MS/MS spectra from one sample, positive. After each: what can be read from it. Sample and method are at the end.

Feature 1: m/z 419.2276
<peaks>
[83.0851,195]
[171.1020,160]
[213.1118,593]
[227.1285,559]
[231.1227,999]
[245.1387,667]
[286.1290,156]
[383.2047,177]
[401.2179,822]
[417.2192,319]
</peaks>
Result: Ion formula probably C20H35O9+. tR 3.9 min.
Peak formulas, by exact mass: 83.0851 C6H11+ | 171.1020 C9H15O3+ | 213.1118 C11H17O4+ | 231.1227 C11H19O5+ | 245.1387 C12H21O5+ | 383.2047 C20H31O7+ (loss of 2 H2O) | 401.2179 C20H33O8+ (loss of H2O)

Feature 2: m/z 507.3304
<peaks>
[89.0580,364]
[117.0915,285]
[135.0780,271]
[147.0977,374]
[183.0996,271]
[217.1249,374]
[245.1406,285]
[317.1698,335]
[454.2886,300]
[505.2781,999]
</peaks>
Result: Ion formula probably C29H47O7+. A better scan would help confirm this. tR 4.0 min.

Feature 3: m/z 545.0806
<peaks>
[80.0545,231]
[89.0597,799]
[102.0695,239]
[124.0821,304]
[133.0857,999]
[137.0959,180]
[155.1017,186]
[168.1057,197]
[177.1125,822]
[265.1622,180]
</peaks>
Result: Low-mass fragments fit 137.0959 C9H13O+, 89.0597 C4H9O2+. Commonly read as 89.0597 (polyethylene glycol unit), though other structures fit. tR 4.0 min.

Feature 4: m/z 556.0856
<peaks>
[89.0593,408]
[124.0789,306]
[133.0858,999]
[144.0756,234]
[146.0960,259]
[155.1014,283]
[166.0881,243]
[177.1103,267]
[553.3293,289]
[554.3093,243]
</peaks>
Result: Low-mass fragments fit 146.0960 C10H12N+, 89.0593 C4H9O2+. Commonly read as 89.0593 (polyethylene glycol unit), though other structures fit. tR 4.0 min.

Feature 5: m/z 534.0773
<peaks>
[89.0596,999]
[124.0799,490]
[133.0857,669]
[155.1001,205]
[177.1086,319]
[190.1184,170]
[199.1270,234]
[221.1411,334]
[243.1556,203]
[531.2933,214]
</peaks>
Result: Low-mass fragments fit 89.0596 C4H9O2+. Commonly read as 89.0596 (polyethylene glycol unit), though other structures fit. tR 3.9 min.

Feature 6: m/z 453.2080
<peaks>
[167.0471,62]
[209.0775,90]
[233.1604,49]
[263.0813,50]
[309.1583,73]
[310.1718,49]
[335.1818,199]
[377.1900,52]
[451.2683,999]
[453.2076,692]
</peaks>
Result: Ion formula probably C21H34NaO9+. Another ion of the same compound would help confirm this. tR 3.9 min.

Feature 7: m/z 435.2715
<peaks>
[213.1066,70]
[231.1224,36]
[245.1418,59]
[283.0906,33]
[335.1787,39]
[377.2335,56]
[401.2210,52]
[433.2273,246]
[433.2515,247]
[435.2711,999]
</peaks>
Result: Ion formula probably C25H39O6+. A better scan would help confirm this. tR 3.9 min.

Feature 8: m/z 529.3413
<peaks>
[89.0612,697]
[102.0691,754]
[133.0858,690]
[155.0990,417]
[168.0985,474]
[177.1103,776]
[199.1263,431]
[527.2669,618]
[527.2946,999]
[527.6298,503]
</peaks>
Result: Unassigned. tR 3.9 min.
